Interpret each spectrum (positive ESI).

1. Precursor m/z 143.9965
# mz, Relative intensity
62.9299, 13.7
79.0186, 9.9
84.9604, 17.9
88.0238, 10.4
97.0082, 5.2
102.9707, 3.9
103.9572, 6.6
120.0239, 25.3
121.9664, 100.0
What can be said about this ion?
Likely inorganic or metal-containing ion. This scan alone may not settle the call. Elutes at 43 s.

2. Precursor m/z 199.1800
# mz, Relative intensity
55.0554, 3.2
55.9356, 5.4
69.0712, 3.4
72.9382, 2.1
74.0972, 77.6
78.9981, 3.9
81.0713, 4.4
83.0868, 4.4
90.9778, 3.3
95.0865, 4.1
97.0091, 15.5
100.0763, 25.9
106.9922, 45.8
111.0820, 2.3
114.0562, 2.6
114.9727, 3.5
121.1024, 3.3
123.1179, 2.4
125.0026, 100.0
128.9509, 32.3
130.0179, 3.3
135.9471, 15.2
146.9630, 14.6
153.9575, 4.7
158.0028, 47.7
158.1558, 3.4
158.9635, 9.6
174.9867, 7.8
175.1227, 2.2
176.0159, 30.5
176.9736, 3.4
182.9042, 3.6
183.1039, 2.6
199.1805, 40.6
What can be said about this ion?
The ion is C11H23N2O+. This scan alone may not settle the call. Some main peaks are unassigned, so the spectrum may be mixed. Elutes at 44 s.

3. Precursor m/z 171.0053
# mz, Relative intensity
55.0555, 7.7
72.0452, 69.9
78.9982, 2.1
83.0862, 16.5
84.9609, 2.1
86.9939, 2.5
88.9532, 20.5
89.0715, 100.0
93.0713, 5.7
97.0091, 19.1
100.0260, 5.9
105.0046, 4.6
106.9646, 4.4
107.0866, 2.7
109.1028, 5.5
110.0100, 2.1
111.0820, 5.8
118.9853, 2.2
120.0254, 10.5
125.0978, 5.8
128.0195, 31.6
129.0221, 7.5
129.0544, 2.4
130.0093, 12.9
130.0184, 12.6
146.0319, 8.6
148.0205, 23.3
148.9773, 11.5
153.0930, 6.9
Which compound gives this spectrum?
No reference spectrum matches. Formula: undetermined. Elutes at 44 s.

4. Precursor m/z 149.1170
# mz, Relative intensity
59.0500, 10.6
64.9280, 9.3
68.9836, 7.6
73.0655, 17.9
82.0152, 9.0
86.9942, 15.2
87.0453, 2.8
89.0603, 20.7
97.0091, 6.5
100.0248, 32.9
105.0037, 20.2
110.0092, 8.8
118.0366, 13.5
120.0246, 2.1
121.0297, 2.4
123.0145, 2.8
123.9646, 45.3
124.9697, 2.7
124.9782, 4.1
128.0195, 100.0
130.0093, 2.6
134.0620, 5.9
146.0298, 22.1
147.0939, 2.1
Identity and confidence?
Likely formula C7H16O3 ([M+H]+, ion C7H17O3+). Some main peaks are unassigned, so the spectrum may be mixed. Elutes at 44 s.

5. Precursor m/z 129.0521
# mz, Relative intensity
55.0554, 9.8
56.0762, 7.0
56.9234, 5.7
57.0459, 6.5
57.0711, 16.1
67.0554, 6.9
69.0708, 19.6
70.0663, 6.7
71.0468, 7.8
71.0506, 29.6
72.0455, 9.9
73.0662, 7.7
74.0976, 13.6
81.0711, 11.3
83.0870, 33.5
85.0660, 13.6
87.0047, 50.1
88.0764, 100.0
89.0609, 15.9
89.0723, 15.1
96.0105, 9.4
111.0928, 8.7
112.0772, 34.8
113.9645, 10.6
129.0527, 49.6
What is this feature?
Best ion formula, uncertain: C4H10NaO3+. The call may need more than this one scan. Elutes at 45 s.

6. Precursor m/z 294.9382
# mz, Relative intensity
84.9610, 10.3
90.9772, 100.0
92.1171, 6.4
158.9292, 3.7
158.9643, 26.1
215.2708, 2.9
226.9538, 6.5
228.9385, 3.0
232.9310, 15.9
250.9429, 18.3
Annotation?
Likely inorganic or metal-containing ion. Elutes at 46 s.

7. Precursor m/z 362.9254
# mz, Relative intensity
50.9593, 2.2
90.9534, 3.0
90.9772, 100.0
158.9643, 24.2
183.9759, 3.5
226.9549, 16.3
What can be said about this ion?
Likely inorganic or metal-containing ion. Elutes at 46 s.

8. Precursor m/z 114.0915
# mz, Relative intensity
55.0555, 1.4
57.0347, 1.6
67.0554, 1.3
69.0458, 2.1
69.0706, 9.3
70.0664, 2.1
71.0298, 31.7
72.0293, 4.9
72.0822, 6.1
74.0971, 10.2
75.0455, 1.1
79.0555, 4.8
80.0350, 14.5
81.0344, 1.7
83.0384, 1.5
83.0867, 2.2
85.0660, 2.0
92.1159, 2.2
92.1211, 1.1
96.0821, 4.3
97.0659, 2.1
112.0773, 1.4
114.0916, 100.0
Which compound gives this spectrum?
Likely formula C6H11NO ([M+H]+, ion C6H12NO+). Elutes at 47 s.

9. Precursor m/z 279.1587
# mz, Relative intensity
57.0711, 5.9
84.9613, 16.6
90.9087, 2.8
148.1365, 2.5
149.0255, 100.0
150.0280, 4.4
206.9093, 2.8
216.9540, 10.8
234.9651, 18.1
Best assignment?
The ion is C16H23O4+. This scan alone may not settle the call. Some main peaks are unassigned, so the spectrum may be mixed. Elutes at 47 s.

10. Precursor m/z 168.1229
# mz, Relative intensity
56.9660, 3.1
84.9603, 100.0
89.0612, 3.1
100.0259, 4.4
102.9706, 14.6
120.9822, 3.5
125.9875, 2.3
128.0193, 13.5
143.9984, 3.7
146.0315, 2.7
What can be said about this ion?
The ion is C6H18NO4+. Some main peaks are unassigned, so the spectrum may be mixed. Elutes at 47 s.

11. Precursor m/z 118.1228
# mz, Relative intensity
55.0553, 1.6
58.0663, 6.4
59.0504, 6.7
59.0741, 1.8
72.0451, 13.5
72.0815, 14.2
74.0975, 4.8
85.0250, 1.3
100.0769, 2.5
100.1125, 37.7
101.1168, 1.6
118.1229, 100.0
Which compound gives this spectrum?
Tentatively N,N-Diethylethanolamine, CCN(CC)CCO (C6H15NO, [M+H]+). Elutes at 49 s.
Ranked candidates for C6H15NO [M+H]+: N,N-Diethylethanolamine, CCN(CC)CCO 0.58; 3-(propylamino)propan-1-ol, CCCNCCCO 0.06; none of these 0.36
Assigned peaks: 55.0553 = C4H7+; 58.0663 = C3H8N+; 59.0504 = C3H7O+; 72.0815 = C4H10N+; 74.0975 = C4H12N+; 100.1125 = C6H14N+; 118.1229 = C6H16NO+ (precursor)

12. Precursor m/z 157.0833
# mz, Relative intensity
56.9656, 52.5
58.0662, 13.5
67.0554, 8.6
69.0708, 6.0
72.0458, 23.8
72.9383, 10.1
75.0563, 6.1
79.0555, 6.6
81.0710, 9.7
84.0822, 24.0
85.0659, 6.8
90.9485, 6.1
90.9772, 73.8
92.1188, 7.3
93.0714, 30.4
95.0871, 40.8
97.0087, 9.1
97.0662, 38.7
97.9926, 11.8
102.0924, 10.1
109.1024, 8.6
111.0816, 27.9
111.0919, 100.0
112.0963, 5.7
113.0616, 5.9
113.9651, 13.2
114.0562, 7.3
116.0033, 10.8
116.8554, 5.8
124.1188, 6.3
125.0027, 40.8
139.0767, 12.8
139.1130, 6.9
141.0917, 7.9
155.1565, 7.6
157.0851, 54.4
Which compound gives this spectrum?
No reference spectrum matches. Formula: undetermined. Elutes at 49 s.

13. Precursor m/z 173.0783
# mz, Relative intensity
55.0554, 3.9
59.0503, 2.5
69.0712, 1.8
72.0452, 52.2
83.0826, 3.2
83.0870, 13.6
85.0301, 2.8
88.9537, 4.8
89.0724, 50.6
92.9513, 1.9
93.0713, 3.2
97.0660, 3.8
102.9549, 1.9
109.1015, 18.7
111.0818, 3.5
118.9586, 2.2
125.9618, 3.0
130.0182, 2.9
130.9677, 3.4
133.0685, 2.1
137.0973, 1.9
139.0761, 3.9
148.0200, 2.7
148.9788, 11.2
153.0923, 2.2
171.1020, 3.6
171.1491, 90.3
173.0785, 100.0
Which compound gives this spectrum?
The ion is C6H14NaO4+. This ion alone may not settle the call. Some main peaks are unassigned, so the spectrum may be mixed. Elutes at 50 s.

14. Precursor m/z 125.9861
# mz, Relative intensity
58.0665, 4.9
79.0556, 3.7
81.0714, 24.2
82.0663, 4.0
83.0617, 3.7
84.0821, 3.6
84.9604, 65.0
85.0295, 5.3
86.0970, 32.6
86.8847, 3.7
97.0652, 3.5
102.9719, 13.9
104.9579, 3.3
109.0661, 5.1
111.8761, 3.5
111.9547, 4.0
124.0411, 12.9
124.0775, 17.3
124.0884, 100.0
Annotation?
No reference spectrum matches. Formula: undetermined. Elutes at 52 s.

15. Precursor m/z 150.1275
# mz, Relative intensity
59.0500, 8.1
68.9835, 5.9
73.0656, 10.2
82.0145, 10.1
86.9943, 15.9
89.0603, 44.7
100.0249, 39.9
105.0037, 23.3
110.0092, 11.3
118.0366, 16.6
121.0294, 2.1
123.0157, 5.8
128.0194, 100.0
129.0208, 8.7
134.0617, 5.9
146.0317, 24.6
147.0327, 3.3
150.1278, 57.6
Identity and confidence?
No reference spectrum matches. Formula: undetermined. Elutes at 53 s.

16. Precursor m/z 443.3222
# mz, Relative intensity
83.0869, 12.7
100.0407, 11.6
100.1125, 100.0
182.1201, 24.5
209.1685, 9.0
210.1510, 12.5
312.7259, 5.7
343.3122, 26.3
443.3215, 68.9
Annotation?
Likely formula C22H42N4O5 ([M+H]+, ion C22H43N4O5+). This scan alone may not settle the call. Elutes at 53 s.
Ranked candidates for C22H42N4O5 [M+H]+: NCCCCCCNC(=O)CCCCC(=O)NCCCCCCNC(=O)CCC(=O)O (in silico) 0.13; none of these 0.87
Assigned peaks: 83.0869 = C6H11+; 100.0407 = C4H6NO2+; 100.1125 = C6H14N+; 210.1510 = C12H20NO2+; 443.3215 = C22H43N4O5+ (precursor)

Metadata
Source given for the study: Law enforcement seizures, Powder
Sample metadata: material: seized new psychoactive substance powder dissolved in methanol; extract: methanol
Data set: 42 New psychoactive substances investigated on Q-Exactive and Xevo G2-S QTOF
